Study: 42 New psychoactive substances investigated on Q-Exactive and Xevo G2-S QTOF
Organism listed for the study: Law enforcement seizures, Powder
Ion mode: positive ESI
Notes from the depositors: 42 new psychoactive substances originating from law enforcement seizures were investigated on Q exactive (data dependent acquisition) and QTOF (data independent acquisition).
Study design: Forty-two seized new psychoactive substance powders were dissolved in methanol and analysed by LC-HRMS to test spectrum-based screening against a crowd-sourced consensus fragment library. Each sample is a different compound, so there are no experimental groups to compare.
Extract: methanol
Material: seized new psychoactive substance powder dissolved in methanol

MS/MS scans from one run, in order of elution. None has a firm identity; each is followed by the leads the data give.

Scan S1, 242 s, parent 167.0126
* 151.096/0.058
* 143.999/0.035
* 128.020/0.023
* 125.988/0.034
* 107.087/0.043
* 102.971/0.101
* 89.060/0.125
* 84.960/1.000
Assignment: Reads as inorganic or metal-containing ion. Confidence 0.80.

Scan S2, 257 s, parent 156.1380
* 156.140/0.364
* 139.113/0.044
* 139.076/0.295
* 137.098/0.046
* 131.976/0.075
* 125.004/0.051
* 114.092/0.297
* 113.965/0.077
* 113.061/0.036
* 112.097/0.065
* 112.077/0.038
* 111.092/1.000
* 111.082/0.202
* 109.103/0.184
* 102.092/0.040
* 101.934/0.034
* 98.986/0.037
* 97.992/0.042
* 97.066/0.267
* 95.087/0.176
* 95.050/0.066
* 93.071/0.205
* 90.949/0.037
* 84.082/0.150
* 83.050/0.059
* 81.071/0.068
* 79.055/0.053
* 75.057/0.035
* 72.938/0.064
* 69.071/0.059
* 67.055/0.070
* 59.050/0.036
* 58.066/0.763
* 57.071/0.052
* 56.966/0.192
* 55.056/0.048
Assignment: Ion formula C9H18NO+; adduct and structure open. Confidence 0.98.
Annotated peaks: m/z 156.140 precursor | m/z 139.113 C9H15O+ (NH3 lost) | m/z 111.082 C7H11O+ (C2H7N lost) | m/z 109.103 C8H13+ (CH5NO lost) | m/z 97.066 C6H9O+ (C3H9N lost) | m/z 95.087 C7H11+ (C2H7NO lost) | m/z 93.071 C7H9+ (C2H9NO lost) | m/z 83.050 C5H7O+ (C4H11N lost) | m/z 81.071 C6H9+ (C3H9NO lost) | m/z 79.055 C6H7+ (C3H11NO lost) | m/z 69.071 C5H9+ (C4H9NO lost) | m/z 67.055 C5H7+ (C4H11NO lost) | m/z 57.071 C4H9+ (C5H9NO lost) | m/z 55.056 C4H7+

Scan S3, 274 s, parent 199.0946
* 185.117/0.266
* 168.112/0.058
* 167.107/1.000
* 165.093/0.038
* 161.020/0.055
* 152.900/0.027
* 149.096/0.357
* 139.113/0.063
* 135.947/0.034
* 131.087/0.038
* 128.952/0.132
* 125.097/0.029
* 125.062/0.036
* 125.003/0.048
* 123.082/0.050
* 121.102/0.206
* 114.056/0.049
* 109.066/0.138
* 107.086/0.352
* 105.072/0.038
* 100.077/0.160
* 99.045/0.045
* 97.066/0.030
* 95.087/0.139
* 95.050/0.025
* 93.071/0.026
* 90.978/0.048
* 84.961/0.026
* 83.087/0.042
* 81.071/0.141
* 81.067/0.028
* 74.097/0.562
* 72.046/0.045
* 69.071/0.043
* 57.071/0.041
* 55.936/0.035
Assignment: Not annotated.

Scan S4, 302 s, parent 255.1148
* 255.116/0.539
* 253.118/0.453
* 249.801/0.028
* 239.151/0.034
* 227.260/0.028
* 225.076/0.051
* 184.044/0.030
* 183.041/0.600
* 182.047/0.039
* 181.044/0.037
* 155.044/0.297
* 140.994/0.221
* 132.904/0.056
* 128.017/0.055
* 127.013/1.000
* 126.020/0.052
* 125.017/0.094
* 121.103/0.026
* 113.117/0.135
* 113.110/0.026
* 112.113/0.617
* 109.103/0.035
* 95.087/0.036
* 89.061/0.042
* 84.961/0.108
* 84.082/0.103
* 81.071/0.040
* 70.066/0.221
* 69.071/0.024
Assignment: Small ions: 112.113 C7H14N+, 84.082 C5H10N+, 70.066 C4H8N+.

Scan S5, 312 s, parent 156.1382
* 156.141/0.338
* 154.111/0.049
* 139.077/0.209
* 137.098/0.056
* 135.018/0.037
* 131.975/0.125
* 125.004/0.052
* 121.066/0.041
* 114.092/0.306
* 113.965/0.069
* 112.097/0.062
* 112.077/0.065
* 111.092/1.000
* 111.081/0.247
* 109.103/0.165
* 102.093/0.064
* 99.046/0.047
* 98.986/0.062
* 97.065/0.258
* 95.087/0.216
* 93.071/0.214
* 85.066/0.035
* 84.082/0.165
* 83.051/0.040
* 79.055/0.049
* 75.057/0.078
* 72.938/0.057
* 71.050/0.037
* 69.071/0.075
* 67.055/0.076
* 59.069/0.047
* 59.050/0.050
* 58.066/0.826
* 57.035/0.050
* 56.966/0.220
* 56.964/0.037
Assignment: Ion formula C9H18NO+; adduct and structure open. Confidence 0.98.
Annotated peaks: m/z 156.141 precursor | m/z 111.081 C7H11O+ (C2H7N lost) | m/z 109.103 C8H13+ (CH5NO lost) | m/z 97.065 C6H9O+ (C3H9N lost) | m/z 95.087 C7H11+ (C2H7NO lost) | m/z 93.071 C7H9+ (C2H9NO lost) | m/z 79.055 C6H7+ (C3H11NO lost) | m/z 69.071 C5H9+ (C4H9NO lost) | m/z 67.055 C5H7+ (C4H11NO lost) | m/z 59.050 C3H7O+ (C6H11N lost) | m/z 57.035 C3H5O+ (C6H13N lost)

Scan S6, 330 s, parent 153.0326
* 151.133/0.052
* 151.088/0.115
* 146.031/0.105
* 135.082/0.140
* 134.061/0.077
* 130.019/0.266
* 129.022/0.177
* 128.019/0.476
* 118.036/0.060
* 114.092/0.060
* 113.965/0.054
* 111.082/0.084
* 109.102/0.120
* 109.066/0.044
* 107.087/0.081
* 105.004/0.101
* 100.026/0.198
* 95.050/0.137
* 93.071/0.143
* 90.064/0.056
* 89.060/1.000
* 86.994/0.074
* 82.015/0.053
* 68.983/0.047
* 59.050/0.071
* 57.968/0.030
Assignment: Small ions: 89.060 C4H9O2+, 59.050 C3H7O+.

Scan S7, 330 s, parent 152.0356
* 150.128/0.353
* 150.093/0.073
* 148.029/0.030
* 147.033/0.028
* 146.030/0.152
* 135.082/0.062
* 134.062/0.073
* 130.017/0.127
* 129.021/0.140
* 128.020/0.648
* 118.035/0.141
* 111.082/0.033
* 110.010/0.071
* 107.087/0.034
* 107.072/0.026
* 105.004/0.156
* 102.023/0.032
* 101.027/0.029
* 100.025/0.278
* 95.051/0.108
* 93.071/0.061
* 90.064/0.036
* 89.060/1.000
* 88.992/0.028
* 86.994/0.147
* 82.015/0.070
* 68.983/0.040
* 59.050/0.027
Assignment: Small ions: 89.060 C4H9O2+.

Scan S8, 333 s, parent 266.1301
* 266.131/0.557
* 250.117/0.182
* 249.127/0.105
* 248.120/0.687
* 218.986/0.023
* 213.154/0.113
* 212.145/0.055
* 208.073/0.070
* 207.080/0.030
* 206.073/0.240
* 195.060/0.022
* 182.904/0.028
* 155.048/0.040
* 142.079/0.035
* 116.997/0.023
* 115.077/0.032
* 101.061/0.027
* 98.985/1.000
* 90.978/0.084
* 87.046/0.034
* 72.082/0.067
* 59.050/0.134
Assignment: Mass differences fit H2O to 248.120. Small ions: 72.082 C4H10N+, 59.050 C3H7O+.
